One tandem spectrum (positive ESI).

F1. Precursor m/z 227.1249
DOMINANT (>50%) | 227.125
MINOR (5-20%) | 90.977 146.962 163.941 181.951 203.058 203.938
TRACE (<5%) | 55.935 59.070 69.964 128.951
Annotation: Tentative composition C10H20NaO4+. This ion alone may not settle the call. Retention time: 1.8 min.

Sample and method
Species: Homo sapiens
Mass spectrometer: Q Exactive
Preparation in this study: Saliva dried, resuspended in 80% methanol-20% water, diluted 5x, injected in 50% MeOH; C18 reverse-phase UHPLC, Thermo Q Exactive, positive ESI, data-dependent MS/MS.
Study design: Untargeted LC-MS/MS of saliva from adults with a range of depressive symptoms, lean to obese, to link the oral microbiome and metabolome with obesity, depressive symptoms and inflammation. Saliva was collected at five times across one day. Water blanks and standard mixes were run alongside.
Material: saliva
Extract: 80% methanol
Time: 12:00 h
Project: SEED - Saliva Dataset
Tags: saliva, human, SEED
Accession: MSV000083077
